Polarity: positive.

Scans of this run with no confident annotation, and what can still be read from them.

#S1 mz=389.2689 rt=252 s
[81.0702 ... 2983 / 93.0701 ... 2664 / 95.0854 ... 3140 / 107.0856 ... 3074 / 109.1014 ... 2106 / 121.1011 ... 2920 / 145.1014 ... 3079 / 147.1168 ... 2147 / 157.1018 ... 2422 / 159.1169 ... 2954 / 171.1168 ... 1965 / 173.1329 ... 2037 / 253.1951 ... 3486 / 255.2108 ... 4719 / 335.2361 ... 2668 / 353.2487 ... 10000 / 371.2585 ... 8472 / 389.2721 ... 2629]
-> Mass differences fit H2O to 371.2585, 2 H2O to 353.2487, 3 H2O to 335.2361. Small ions: 173.1329 C13H17+, 171.1168 C13H15+, 159.1169 C12H15+, 157.1018 C12H13+, 147.1168 C11H15+, 145.1014 C11H13+, 121.1011 C9H13+, 109.1014 C8H13+, 107.0856 C8H11+, 95.0854 C7H11+, 93.0701 C7H9+, 81.0702 C6H9+. Formula: undetermined. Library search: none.

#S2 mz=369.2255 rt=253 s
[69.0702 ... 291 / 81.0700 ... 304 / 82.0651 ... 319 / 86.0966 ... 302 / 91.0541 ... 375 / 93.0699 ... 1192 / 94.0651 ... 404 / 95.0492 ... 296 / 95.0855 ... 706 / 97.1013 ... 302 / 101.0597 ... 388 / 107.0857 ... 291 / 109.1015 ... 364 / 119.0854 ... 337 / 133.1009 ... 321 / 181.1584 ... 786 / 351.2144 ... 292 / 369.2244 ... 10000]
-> Mass differences fit H2O to 351.2144. Small ions: 133.1009 C10H13+, 119.0854 C9H11+, 109.1015 C8H13+, 107.0857 C8H11+, 97.1013 C7H13+, 95.0855 C7H11+, 94.0651 C6H8N+, 93.0699 C7H9+, 91.0541 C7H7+, 86.0966 C5H12N+, 82.0651 C5H8N+, 81.0700 C6H9+, 69.0702 C5H9+. Formula: undetermined. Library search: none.

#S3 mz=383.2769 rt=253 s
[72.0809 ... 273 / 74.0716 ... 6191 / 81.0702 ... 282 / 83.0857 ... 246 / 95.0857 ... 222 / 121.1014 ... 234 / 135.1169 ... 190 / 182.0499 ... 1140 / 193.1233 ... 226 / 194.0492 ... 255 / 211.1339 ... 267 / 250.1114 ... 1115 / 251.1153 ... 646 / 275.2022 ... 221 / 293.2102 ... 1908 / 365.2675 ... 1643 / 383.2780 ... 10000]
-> Mass differences fit H2O to 365.2675. Small ions: 74.0716 C2H8N3+. Formula candidates: C18H35N6O3+ 0.09. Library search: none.

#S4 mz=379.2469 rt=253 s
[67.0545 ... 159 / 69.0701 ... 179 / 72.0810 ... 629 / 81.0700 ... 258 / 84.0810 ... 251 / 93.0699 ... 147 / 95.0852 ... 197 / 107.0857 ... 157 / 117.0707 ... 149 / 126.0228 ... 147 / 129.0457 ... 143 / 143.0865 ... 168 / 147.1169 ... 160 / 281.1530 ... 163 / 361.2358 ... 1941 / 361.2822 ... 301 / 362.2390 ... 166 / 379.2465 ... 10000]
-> Mass differences fit H2O to 361.2358. Small ions: 147.1169 C11H15+, 143.0865 C11H11+, 117.0707 C9H9+, 107.0857 C8H11+, 95.0852 C7H11+, 93.0699 C7H9+, 84.0810 C5H10N+, 81.0700 C6H9+, 72.0810 C4H10N+, 69.0701 C5H9+, 67.0545 C5H7+. Formula: undetermined. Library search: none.

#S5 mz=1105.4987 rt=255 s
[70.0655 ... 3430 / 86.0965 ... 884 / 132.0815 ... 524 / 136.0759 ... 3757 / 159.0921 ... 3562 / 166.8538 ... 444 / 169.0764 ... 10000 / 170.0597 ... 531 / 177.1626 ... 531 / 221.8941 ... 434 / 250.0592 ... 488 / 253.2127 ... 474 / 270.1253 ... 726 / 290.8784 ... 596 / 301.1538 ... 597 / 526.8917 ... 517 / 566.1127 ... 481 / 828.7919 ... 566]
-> Small ions: 159.0921 C10H11N2+, 136.0759 C8H10NO+, 132.0815 C9H10N+, 86.0965 C5H12N+, 70.0655 C4H8N+. Formula: undetermined. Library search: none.

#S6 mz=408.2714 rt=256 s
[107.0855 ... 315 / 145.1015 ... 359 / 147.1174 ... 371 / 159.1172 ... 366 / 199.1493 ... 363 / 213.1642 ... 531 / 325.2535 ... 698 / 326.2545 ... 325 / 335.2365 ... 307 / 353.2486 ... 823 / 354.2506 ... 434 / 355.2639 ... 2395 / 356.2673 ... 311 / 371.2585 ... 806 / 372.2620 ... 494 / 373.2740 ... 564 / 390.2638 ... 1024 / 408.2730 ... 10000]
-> Small ions: 159.1172 C12H15+, 147.1174 C11H15+, 145.1015 C11H13+, 107.0855 C8H11+. Formula: undetermined. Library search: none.

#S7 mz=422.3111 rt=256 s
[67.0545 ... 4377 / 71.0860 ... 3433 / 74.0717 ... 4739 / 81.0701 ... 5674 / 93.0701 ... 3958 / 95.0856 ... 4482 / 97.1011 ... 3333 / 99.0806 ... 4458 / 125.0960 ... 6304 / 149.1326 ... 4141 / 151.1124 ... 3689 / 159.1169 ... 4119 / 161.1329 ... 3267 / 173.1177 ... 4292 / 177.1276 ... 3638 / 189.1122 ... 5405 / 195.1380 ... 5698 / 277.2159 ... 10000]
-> Probably MG 18:1;O3, C21H40O7, as [M+NH4]+. Confidence 0.83.
Peak assignments: m/z 67.0545 C5H7+; m/z 71.0860 C5H11+; m/z 81.0701 C6H9+; m/z 93.0701 C7H9+; m/z 95.0856 C7H11+; m/z 97.1011 C7H13+; m/z 99.0806 C6H11O+; m/z 125.0960 C8H13O+; m/z 149.1326 C11H17+; m/z 151.1124 C10H15O+; m/z 159.1169 C12H15+; m/z 161.1329 C12H17+; m/z 173.1177 C9H17O3+; m/z 177.1276 C12H17O+; m/z 189.1122 C9H17O4+; m/z 195.1380 C12H19O2+; m/z 277.2159 C18H29O2+

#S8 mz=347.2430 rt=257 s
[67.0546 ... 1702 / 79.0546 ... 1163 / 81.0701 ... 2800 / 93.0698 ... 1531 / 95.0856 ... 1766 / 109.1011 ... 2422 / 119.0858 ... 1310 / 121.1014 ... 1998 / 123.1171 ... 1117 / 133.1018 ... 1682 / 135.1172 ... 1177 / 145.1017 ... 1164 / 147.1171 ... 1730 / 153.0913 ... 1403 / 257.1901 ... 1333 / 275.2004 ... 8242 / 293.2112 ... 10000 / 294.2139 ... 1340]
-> Likely formula C18H34O6 ([M+H]+, ion C18H35O6+). Likely class: Fatty Acyls. Confidence 1.00.
Possible structures for C18H34O6 [M+H]+ (probability): Phloionic acid, O=C(O)CCCCCCCC(O)C(O)CCCCCCCC(=O)O, p=0.30; none of these, p=0.70
Peak assignments: m/z 67.0546 C5H7+; m/z 79.0546 C6H7+; m/z 81.0701 C6H9+; m/z 93.0698 C7H9+; m/z 95.0856 C7H11+; m/z 109.1011 C8H13+; m/z 119.0858 C9H11+; m/z 121.1014 C9H13+; m/z 123.1171 C9H15+; m/z 133.1018 C10H13+; m/z 135.1172 C10H15+; m/z 145.1017 C11H13+; m/z 147.1171 C11H15+; m/z 153.0913 C9H13O2+; m/z 257.1901 C18H25O+; m/z 275.2004 C18H27O2+; m/z 293.2112 C18H29O3+

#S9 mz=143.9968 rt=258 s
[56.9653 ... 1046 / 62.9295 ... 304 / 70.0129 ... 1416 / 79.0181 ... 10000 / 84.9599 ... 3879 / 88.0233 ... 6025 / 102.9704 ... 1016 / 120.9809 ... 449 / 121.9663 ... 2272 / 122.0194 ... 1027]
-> Likely inorganic or metal-containing ion. A better scan would help confirm this. Confidence 0.78.

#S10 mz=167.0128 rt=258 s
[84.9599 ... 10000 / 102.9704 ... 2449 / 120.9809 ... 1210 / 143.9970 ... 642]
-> Likely inorganic or metal-containing ion. Confidence 0.80.

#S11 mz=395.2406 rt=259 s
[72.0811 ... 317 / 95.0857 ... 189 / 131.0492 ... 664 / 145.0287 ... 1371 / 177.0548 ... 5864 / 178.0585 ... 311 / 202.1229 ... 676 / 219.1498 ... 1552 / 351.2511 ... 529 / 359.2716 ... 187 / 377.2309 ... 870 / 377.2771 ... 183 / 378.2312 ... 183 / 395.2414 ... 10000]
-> Best ion formula, uncertain: C20H36NaO6+. A better scan would help confirm this. Confidence 0.75.
Possible structures for C20H36O6 [M+Na]+ (probability): 13,14-Dihydro-19R-hydroxy-PGE1, CC(O)CCCC(O)CCC1C(O)CC(=O)C1CCCCCCC(=O)O, p=0.13; none of these, p=0.87
Peak assignments: m/z 131.0492 C9H7O+; m/z 145.0287 C9H5O2+; m/z 177.0548 C10H9O3+; m/z 351.2511 C19H36NaO4+; m/z 377.2309 C20H34NaO5+; m/z 395.2414 C20H36NaO6+ precursor

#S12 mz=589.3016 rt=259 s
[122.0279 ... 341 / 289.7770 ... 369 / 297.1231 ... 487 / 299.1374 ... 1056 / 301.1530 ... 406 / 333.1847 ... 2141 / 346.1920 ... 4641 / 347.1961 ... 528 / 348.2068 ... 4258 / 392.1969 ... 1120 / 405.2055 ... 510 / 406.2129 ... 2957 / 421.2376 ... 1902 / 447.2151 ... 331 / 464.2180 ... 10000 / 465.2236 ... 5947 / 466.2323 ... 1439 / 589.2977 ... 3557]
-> Likely formula C33H40N4O6 ([M+H]+, ion C33H41N4O6+). Likely class: Tetrapyrroles and derivatives. Confidence 0.83.
Possible structures for C33H40N4O6 [M+H]+ (probability): CC=C1C(=CC2=NC(=Cc3[nH]c(CC4NC(=O)C(CC)=C4C)c(C)c3CCC(=O)O)C(CCC(=O)O)=C2C)NC(=O)C1C (in silico), p=0.10; none of these, p=0.90
Peak assignments: m/z 297.1231 C17H17N2O3+; m/z 299.1374 C14H21NO6+•; m/z 333.1847 C23H25O2+; m/z 346.1920 C22H24N3O+; m/z 348.2068 C22H26N3O+; m/z 392.1969 C23H26N3O3+; m/z 405.2055 C26H29O4+; m/z 406.2129 C24H28N3O3+; m/z 464.2180 C26H30N3O5+; m/z 465.2236 C26H31N3O5+•; m/z 466.2323 C26H32N3O5+; m/z 589.2977 C33H41N4O6+ precursor

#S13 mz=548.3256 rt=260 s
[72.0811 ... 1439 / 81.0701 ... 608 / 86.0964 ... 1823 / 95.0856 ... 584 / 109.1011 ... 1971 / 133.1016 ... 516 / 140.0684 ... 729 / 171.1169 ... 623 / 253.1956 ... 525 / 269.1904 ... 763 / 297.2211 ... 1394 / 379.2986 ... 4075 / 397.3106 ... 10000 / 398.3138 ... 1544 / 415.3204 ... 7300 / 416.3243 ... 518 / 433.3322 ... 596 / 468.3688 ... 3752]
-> Best ion formula, uncertain: C27H50NO8S+.

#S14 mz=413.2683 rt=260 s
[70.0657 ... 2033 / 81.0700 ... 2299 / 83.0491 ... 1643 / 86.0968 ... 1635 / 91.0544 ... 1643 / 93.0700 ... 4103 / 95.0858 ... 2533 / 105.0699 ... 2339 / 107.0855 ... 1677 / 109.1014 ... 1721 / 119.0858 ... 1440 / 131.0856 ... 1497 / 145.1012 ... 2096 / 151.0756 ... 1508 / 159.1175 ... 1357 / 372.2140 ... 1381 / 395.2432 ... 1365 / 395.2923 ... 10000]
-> Small ions: 159.1175 C12H15+, 145.1012 C11H13+, 131.0856 C10H11+, 119.0858 C9H11+, 109.1014 C8H13+, 107.0855 C8H11+, 105.0699 C8H9+, 95.0858 C7H11+, 93.0700 C7H9+, 91.0544 C7H7+, 86.0968 C5H12N+, 81.0700 C6H9+, 70.0657 C4H8N+. Formula: undetermined. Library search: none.

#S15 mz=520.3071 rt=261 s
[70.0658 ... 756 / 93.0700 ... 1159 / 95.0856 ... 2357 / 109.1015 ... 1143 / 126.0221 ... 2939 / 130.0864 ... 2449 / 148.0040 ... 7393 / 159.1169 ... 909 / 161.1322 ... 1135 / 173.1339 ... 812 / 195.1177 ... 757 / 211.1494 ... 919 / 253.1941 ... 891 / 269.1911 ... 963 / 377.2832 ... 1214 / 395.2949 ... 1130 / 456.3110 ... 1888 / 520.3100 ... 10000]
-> Best ion formula, uncertain: C27H47NNaO5S+. A better scan would help confirm this. Confidence 0.67.
Peak assignments: m/z 70.0658 C4H8N+; m/z 93.0700 C7H9+; m/z 95.0856 C7H11+; m/z 109.1015 C8H13+; m/z 126.0221 C2H8NO3S+; m/z 130.0864 C6H12NO2+; m/z 159.1169 C12H15+; m/z 161.1322 C12H17+; m/z 395.2949 C22H44NaO2S+; m/z 520.3100 C27H47NNaO5S+ precursor

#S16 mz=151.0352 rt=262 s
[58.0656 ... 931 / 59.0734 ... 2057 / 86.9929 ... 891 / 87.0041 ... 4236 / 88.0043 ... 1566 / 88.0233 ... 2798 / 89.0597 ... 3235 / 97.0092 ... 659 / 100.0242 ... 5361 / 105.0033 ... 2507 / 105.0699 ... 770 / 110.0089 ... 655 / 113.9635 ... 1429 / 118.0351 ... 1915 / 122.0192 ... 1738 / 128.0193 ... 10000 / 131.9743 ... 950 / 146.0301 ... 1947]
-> Probably not a sample metabolite as such: magnesium adduct ion, MgC5H7N2O2+. Confidence 0.64.

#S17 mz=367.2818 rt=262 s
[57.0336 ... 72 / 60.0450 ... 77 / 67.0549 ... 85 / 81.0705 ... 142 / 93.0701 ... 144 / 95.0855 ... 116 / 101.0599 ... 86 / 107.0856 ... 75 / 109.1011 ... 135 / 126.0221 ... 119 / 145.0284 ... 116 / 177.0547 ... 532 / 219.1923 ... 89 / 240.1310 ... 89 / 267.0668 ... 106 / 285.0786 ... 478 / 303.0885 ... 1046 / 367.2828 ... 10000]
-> Small ions: 109.1011 C8H13+, 107.0856 C8H11+, 95.0855 C7H11+, 93.0701 C7H9+, 81.0705 C6H9+, 67.0549 C5H7+, 60.0450 C2H6NO+, 57.0336 C3H5O+. Formula: undetermined. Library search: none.

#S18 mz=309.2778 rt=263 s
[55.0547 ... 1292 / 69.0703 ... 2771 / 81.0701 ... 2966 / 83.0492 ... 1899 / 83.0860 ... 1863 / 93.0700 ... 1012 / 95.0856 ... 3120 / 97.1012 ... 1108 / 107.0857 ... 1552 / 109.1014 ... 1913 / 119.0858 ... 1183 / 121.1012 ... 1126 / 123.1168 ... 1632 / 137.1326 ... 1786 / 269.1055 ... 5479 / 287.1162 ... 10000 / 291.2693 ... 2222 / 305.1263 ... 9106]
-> Likely formula C20H36O2 ([M+H]+, ion C20H37O2+). Confidence 0.77.
Peak assignments: m/z 55.0547 C4H7+; m/z 69.0703 C5H9+; m/z 81.0701 C6H9+; m/z 83.0492 C5H7O+; m/z 83.0860 C6H11+; m/z 93.0700 C7H9+; m/z 95.0856 C7H11+; m/z 97.1012 C7H13+; m/z 107.0857 C8H11+; m/z 109.1014 C8H13+; m/z 119.0858 C9H11+; m/z 121.1012 C9H13+; m/z 123.1168 C9H15+; m/z 137.1326 C10H17+; m/z 291.2693 C20H35O+

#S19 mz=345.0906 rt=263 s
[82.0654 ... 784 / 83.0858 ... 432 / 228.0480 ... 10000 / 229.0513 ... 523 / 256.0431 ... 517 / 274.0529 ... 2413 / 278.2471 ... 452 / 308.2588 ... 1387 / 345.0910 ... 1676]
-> Likely formula C17H16N2O4S ([M+H]+, ion C17H17N2O4S+). Confidence 0.78.
Peak assignments: m/z 82.0654 C5H8N+; m/z 83.0858 C6H11+; m/z 228.0480 C13H10NOS+; m/z 256.0431 C14H10NO2S+; m/z 274.0529 C14H12NO3S+; m/z 345.0910 C17H17N2O4S+ precursor

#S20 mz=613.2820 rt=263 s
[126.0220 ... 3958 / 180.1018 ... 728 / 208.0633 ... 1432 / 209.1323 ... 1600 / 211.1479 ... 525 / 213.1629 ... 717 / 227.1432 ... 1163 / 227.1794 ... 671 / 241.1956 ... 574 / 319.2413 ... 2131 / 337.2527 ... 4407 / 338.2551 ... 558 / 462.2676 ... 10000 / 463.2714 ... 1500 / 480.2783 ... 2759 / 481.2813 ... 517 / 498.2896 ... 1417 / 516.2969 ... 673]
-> [M+NH4]+ of C26H45NO10S2; a weak lead is 3-Sulfocholyltaurine, CC(CCC(=O)NCCS(=O)(=O)O)C1CCC2C3C(O)CC4CC(OS(=O)(=O)O)CCC4(C)C3CC(O)C12C or something close to it. Likely class: Steroids and steroid derivatives. Confidence 0.52.
Possible structures for C26H45NO10S2 [M+NH4]+ (probability): 3-Sulfocholyltaurine, CC(CCC(=O)NCCS(=O)(=O)O)C1CCC2C3C(O)CC4CC(OS(=O)(=O)O)CCC4(C)C3CC(O)C12C, p=0.28; CC(CCC(=O)NCCS(=O)(=O)O)C1CCC2C3C(OS(=O)(=O)O)CC4CC(O)CCC4(C)C3CC(O)C12C, p=0.14; CC(CCC(=O)NCCS(=O)(=O)O)C1CCC2C3C(O)CC4CC(O)CCC4(C)C3CC(OS(=O)(=O)O)C12C (in silico), p=0.03; none of these, p=0.55
Peak assignments: m/z 126.0220 C2H8NO3S+; m/z 180.1018 C10H14NO2+; m/z 208.0633 C7H14NO4S+; m/z 211.1479 C16H19+; m/z 213.1629 C16H21+; m/z 227.1432 C16H19O+; m/z 227.1794 C17H23+; m/z 241.1956 C18H25+; m/z 462.2676 C22H40NO9+; m/z 480.2783 C22H42NO10+; m/z 498.2896 C23H48NO6S2+

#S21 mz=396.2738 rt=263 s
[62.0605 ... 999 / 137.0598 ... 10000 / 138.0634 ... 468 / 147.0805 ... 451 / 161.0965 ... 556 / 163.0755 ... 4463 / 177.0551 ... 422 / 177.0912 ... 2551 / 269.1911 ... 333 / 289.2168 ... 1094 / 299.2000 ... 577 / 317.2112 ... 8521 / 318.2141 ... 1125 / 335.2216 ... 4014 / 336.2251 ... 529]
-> Likely formula C22H34O5 ([M+NH4]+, ion C22H38NO5+). Confidence 0.70.
Peak assignments: m/z 137.0598 C8H9O2+; m/z 147.0805 C10H11O+; m/z 161.0965 C11H13O+; m/z 163.0755 C10H11O2+; m/z 177.0551 C10H9O3+; m/z 177.0912 C11H13O2+; m/z 289.2168 C19H29O2+; m/z 299.2000 C20H27O2+; m/z 317.2112 C20H29O3+; m/z 335.2216 C20H31O4+

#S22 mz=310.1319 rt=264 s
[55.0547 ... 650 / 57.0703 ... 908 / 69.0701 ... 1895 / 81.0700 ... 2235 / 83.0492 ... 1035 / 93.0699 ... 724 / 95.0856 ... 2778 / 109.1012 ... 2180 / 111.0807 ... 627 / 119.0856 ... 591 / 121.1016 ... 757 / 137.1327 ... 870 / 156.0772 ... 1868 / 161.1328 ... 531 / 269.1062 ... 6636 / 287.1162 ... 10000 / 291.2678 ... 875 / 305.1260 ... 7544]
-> Small ions: 161.1328 C12H17+, 137.1327 C10H17+, 121.1016 C9H13+, 119.0856 C9H11+, 111.0807 C7H11O+, 109.1012 C8H13+, 95.0856 C7H11+, 93.0699 C7H9+, 81.0700 C6H9+, 69.0701 C5H9+, 57.0703 C4H9+, 55.0547 C4H7+. Formula: undetermined. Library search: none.

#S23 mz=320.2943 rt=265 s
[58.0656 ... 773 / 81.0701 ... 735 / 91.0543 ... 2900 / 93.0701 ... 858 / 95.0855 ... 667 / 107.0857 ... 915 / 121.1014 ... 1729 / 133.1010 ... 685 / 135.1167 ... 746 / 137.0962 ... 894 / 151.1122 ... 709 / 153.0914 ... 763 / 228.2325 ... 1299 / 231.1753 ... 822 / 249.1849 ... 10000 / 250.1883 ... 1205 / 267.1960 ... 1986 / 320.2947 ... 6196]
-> Composition C21H38NO+; not identified further. Much of the strong signal is not assigned to this ion.

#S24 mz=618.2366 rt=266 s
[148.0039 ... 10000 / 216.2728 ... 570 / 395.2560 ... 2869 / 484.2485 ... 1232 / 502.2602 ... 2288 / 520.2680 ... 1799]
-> [M+Na]+ of C26H45NO10S2; a weak lead is 3-Sulfocholyltaurine, CC(CCC(=O)NCCS(=O)(=O)O)C1CCC2C3C(O)CC4CC(OS(=O)(=O)O)CCC4(C)C3CC(O)C12C or something close to it. Likely class: Steroids and steroid derivatives. Confidence 0.52.
Possible structures for C26H45NO10S2 [M+Na]+ (probability): 3-Sulfocholyltaurine, CC(CCC(=O)NCCS(=O)(=O)O)C1CCC2C3C(O)CC4CC(OS(=O)(=O)O)CCC4(C)C3CC(O)C12C, p=0.14; CC(CCC(=O)NCCS(=O)(=O)O)C1CCC2C3C(OS(=O)(=O)O)CC4CC(O)CCC4(C)C3CC(O)C12C, p=0.09; CC(CCC(=O)NCCS(=O)(=O)O)C1CCC2C3C(OS(=O)(=O)O)C(O)C4CC(O)CCC4(C)C3CCC12C, p=0.07; none of these, p=0.70

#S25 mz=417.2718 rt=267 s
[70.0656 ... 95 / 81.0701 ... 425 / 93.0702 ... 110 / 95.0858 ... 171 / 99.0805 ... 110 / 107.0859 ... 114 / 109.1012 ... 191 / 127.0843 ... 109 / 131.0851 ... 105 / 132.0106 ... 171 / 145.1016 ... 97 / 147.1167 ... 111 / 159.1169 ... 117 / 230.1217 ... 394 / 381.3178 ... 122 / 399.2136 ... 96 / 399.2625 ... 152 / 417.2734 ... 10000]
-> Likely formula C22H38N2O4 ([M+Na]+, ion C22H38N2NaO4+). This ion alone may not settle the call. Confidence 0.78.
Peak assignments: m/z 70.0656 C4H8N+; m/z 81.0701 C6H9+; m/z 93.0702 C7H9+; m/z 95.0858 C7H11+; m/z 99.0805 C6H11O+; m/z 107.0859 C8H11+; m/z 109.1012 C8H13+; m/z 127.0843 C4H12N2NaO+; m/z 131.0851 C10H11+; m/z 145.1016 C11H13+; m/z 147.1167 C11H15+; m/z 159.1169 C12H15+; m/z 399.2625 C22H36N2NaO3+; m/z 417.2734 C22H38N2NaO4+ precursor
